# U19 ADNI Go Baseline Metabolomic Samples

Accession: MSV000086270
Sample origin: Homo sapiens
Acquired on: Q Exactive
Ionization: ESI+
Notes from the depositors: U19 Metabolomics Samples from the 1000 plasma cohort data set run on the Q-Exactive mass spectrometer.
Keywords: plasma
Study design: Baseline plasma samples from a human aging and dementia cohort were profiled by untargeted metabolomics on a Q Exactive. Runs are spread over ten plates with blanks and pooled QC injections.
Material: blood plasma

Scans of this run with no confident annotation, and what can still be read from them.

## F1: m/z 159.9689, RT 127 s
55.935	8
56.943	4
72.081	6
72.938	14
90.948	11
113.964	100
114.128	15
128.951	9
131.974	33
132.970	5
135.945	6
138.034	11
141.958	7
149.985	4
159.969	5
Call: Likely inorganic or metal-containing ion. Confidence 0.80.

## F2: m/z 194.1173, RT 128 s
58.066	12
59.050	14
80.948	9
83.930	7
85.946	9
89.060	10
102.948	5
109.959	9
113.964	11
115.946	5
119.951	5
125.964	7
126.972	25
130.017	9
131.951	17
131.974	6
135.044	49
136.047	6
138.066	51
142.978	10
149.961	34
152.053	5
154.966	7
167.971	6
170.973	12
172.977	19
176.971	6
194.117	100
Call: Ion formula C11H16NO2+; adduct and structure open. A better scan would help confirm this.

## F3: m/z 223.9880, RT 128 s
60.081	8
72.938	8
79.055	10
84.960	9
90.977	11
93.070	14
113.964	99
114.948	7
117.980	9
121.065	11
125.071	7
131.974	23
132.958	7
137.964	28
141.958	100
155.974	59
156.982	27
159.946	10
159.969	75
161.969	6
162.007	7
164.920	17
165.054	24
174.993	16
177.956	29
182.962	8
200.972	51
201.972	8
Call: Likely inorganic or metal-containing ion. Confidence 0.80.

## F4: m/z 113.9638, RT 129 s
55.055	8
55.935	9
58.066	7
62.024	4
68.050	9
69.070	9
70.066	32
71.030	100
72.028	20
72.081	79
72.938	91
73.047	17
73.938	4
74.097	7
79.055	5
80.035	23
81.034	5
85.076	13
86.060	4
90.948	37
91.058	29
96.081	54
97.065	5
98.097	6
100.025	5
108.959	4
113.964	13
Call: Probably not a sample metabolite as such: iron adduct ion, FeC2H4NO+. A better scan would help confirm this. Confidence 0.95.

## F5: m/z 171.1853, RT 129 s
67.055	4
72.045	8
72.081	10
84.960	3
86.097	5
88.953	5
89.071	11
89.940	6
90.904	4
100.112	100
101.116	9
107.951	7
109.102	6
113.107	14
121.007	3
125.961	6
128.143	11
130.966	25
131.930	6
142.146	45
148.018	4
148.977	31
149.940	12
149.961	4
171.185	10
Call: C10H23N2+; most likely C10H22N2 as [M+H]+. No structure assigned. Confidence 0.87.
Structure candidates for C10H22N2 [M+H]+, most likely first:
  N,N,N',N'-tetraethylethene-1,2-diamine, CCN(C=CN(CC)CC)CC: 0.17
  none of these: 0.83

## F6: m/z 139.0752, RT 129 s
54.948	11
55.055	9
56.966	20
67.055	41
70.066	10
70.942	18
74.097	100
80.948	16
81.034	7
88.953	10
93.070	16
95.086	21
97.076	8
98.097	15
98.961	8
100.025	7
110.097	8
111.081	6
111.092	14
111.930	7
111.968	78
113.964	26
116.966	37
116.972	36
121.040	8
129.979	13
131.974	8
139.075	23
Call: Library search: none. No confident formula. Neutral losses: CO2 to 95.086, CH2O2 to 93.070. By mass alone: 111.081 C7H11O+, 97.076 C5H9N2+, 95.086 C7H11+, 93.070 C7H9+, 81.034 C5H5O+.

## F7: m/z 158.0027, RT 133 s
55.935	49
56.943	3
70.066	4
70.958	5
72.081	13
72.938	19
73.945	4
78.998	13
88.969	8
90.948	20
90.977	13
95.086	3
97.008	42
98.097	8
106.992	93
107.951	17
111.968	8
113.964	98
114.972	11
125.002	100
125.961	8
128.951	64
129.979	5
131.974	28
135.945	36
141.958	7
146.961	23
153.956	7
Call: Probably not a sample metabolite as such: iron adduct ion, FeC5H10O2+. A better scan would help confirm this. Confidence 0.94.

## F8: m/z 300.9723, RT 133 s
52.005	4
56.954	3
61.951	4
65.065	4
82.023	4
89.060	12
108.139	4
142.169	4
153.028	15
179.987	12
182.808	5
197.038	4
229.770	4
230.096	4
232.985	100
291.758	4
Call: Likely inorganic or metal-containing ion. Confidence 0.80.

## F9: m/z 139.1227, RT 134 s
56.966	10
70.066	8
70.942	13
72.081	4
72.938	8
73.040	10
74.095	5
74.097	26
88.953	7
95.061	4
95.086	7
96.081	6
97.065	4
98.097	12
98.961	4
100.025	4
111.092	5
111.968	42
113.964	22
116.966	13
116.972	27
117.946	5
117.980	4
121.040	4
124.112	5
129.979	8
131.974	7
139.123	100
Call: Tentative composition C8H15N2+. The call may need more than this one scan. Some main peaks are unassigned, so the spectrum may be mixed.

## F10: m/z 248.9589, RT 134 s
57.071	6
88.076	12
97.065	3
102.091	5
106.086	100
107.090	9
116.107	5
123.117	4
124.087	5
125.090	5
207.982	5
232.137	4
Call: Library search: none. No confident formula.

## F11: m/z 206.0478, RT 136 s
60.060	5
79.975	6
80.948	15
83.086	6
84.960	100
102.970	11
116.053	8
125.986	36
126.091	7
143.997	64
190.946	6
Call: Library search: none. No confident formula. By mass alone: 126.091 C7H12NO+, 83.086 C6H11+.

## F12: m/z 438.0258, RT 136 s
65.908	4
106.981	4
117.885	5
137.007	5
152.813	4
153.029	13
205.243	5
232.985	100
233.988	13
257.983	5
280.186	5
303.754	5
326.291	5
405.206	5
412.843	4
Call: Likely inorganic or metal-containing ion. Confidence 0.80.

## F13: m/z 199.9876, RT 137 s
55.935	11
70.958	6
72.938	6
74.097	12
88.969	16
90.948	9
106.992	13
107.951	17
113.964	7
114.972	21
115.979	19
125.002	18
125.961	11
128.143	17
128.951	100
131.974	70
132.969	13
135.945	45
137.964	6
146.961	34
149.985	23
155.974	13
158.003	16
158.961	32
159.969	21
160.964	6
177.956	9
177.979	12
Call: Likely inorganic or metal-containing ion. Confidence 0.80.

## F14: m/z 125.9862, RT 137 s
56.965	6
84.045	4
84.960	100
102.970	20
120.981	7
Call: Probably not a sample metabolite as such: calcium adduct ion, CaC3H4NO2+. Confidence 0.65.

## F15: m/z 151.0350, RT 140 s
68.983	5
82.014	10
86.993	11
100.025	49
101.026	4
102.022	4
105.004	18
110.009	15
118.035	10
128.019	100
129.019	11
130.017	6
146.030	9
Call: Probably not a sample metabolite as such: magnesium adduct ion, MgC5H7N2O2+. Confidence 0.79.

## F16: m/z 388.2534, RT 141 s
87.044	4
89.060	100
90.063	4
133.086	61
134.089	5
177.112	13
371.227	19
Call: [M+NH4]+ of C16H34O9, probably Octaethylene glycol, OCCOCCOCCOCCOCCOCCOCCOCCO. Likely class: Organooxygen compounds. Confidence 0.90.
Structure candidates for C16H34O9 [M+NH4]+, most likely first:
  Octaethylene glycol, OCCOCCOCCOCCOCCOCCOCCOCCO: 0.90
  none of these: 0.10

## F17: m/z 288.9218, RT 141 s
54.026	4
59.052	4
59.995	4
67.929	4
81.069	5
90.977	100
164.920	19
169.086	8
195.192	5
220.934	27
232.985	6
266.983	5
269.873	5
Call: Likely inorganic or metal-containing ion. A better scan would help confirm this. Confidence 0.78.

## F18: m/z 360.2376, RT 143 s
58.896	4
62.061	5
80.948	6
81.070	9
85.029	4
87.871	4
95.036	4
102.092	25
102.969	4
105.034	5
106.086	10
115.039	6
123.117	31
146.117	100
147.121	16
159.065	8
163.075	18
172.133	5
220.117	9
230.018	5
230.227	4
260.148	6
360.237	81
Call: Tentative composition C18H34NO6+. A better scan would help confirm this. Confidence 0.71.
Structure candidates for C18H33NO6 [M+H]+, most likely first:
  CC(C)(O)CON1C(C)(C)CC(OC(=O)CCCC(=O)O)CC1(C)C: 0.08
  COC(=O)CCC(=O)OC1CC(C)(C)N(OCC(C)(C)O)C(C)(C)C1: 0.03
  CC1(C)CC(O)CC(C)(C)N1CCOC(=O)CCCC(=O)OCCO (in silico): 0.03
  none of these: 0.86

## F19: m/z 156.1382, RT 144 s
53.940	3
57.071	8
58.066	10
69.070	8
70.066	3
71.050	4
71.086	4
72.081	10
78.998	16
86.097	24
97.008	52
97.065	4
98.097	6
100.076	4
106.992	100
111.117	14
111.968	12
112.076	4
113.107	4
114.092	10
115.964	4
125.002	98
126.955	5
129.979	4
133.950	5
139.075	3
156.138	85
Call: Tentative composition C9H18NO+. Some main peaks are unassigned, so the spectrum may be mixed.
